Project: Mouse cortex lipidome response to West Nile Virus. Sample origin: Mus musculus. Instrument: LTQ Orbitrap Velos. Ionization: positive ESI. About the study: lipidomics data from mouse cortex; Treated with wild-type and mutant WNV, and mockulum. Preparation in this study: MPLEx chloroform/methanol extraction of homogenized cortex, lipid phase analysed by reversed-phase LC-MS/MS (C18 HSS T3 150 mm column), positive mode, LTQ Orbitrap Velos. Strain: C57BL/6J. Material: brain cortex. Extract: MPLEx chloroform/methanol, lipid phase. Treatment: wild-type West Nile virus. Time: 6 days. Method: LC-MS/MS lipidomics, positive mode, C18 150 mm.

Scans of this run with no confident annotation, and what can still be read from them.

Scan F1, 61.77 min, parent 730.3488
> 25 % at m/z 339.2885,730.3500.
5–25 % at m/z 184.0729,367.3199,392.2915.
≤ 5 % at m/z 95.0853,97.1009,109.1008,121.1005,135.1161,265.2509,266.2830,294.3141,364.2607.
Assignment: Tentative formulas, best first: C31H56NO18+ (score 0.09, explains 95%). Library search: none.

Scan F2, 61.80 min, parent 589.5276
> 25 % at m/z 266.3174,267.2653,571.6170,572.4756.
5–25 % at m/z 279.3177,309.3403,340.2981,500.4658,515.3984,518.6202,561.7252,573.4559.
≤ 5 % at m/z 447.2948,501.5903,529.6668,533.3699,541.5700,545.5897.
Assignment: Best ion formula, uncertain: C37H69N2O3+. Another ion of the same compound would help confirm this.

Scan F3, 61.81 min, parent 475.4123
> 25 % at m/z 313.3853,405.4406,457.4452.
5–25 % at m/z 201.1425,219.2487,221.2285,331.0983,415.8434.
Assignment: Best ion formula, uncertain: C31H55O3+. This scan alone may not settle the call.

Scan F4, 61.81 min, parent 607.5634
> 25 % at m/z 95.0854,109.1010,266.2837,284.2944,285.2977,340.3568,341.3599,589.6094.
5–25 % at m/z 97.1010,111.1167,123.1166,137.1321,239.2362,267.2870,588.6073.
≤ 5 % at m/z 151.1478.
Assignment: Fragments with one fitting formula: 137.1321 C10H17+, 123.1166 C9H15+, 111.1167 C8H15+, 109.1010 C8H13+, 97.1010 C7H13+, 95.0854 C7H11+. No confident formula. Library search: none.

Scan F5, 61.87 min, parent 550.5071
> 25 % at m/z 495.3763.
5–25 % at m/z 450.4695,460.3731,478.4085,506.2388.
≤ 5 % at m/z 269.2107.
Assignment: Best ion formula, uncertain: C35H66NO3+. What was isolated is the M+2 isotope of that ion.

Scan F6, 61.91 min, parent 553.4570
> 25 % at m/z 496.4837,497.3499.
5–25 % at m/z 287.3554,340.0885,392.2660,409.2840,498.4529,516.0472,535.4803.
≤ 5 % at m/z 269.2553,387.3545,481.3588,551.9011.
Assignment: Best ion formula, uncertain: C35H62NaO3+. Another ion of the same compound would help confirm this.

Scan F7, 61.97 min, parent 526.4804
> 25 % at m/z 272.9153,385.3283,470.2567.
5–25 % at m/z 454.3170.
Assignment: Best ion formula, uncertain: C32H64NO4+. This scan alone may not settle the call.

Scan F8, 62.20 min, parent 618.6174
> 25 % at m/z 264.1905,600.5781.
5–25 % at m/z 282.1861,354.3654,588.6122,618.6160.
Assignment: Composition C41H80NO2+; not identified further. This scan alone may not settle the call.

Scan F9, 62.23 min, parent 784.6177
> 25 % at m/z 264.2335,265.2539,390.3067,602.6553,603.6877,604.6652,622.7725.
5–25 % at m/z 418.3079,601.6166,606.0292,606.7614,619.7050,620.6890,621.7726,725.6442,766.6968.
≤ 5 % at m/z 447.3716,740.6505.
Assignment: Best ion formula, uncertain: C45H87NO7P+. Much of the strong signal is not assigned to this ion.

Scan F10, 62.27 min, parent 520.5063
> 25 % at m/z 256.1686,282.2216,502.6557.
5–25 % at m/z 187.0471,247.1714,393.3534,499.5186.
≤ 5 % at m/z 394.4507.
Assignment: Best ion formula, uncertain: C34H66NO2+.

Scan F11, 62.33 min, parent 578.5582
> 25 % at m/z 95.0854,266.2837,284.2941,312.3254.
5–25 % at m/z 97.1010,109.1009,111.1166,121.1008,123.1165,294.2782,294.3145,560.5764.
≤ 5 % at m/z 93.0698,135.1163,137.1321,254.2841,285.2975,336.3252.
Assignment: Fragments with one fitting formula: 123.1165 C9H15+, 121.1008 C9H13+, 111.1166 C8H15+, 109.1009 C8H13+, 97.1010 C7H13+, 95.0854 C7H11+. Tentative formulas, best first: C36H72N3O2+ (score 0.08, explains 89%). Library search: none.

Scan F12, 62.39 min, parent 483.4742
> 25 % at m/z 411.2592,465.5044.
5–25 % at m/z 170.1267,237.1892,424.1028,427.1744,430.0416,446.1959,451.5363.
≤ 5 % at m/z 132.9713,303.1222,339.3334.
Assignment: Best ion formula, uncertain: C31H63O3+. This scan alone may not settle the call.

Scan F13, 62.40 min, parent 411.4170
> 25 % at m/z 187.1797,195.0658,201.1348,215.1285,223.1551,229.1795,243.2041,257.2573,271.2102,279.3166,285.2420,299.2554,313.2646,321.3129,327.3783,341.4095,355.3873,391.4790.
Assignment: Best ion formula, uncertain: C27H55O2+. This scan alone may not settle the call. Much of the strong signal is not assigned to this ion.

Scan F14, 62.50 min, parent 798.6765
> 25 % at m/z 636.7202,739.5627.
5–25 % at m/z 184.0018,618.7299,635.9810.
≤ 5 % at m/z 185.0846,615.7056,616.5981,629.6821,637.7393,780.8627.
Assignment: Best ion formula, uncertain: C47H92NO8+. This scan alone may not settle the call.

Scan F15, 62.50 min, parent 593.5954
> 25 % at m/z 310.3103 [C20H40NO+],327.3367 [C20H43N2O+].
5–25 % at m/z 309.3266 [C20H41N2+],311.3138.
≤ 5 % at m/z 328.3403.
Assignment: Likely CCCCCCCCCCCCCCCCCC(=O)NCCNC(=O)CCCCCCCCCCCCCCCCC or a close isomer (C38H76N2O2, [M+H]+). Likely class: Fatty Acyls. Estimated probability 0.75.
Ranked candidates for C38H76N2O2 [M+H]+: CCCCCCCCCCCCCCCCCC(=O)NCCNC(=O)CCCCCCCCCCCCCCCCC, p=75%; other, p=25%

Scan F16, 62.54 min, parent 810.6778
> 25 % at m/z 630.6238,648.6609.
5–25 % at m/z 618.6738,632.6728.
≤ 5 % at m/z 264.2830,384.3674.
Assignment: Best ion formula, uncertain: C48H92NO8+.

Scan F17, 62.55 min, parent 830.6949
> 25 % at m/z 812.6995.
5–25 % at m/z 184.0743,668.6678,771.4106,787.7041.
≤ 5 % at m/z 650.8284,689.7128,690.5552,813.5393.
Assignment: Best ion formula, uncertain: C48H97NO7P+. Much of the strong signal is not assigned to this ion.

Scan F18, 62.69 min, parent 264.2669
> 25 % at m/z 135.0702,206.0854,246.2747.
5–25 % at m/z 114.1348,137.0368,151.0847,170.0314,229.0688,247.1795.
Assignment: Best ion formula, uncertain: C18H34N+. This scan alone may not settle the call.

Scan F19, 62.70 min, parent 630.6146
> 25 % at m/z 264.2684 [C18H34N+],265.2716.
5–25 % at m/z 630.6180 [C42H80NO2+ (precursor)].
≤ 5 % at m/z 408.3830.
Assignment: Likely formula C42H81NO3 ([M+H-H2O]+, ion C42H80NO2+). Estimated probability 0.84.

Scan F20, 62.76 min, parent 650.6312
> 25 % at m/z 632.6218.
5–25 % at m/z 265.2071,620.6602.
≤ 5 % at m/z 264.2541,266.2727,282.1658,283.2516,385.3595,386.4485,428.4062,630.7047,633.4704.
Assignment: Best ion formula, uncertain: C42H82NO3+. What was isolated is the M+2 isotope of that ion.

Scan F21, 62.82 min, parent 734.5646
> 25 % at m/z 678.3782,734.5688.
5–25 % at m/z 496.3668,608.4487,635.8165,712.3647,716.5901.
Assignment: Best ion formula, uncertain: C40H81NO8P+. This scan alone may not settle the call.

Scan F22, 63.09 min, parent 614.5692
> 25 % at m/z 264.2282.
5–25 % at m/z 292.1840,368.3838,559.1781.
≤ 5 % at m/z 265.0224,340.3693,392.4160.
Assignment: Best ion formula, uncertain: C37H76NO5+. This scan alone may not settle the call. Much of the strong signal is not assigned to this ion.

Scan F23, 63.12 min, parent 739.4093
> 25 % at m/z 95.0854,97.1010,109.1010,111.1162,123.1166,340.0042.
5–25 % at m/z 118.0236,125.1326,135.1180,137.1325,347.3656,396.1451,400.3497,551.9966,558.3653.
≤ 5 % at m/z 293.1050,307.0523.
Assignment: Fragments with one fitting formula: 137.1325 C10H17+, 125.1326 C9H17+, 123.1166 C9H15+, 111.1162 C8H15+, 109.1010 C8H13+, 97.1010 C7H13+, 95.0854 C7H11+. No confident formula. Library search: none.

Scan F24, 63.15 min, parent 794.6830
> 25 % at m/z 264.2248,614.6038 [C38H80NO4+],632.6421.
5–25 % at m/z 616.6527.
≤ 5 % at m/z 368.3801,602.7115,615.3538.
Assignment: Tentatively the lipid HexCer 42:1;O2 (C48H93NO8, [M+H-H2O]+). Estimated probability 0.62.

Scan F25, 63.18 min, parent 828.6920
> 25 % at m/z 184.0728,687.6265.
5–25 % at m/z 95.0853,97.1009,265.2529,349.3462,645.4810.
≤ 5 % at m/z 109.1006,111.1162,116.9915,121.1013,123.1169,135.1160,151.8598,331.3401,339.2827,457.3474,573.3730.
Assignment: Fragments with one fitting formula: 97.1009 C7H13+, 95.0853 C7H11+. No confident formula. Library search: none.
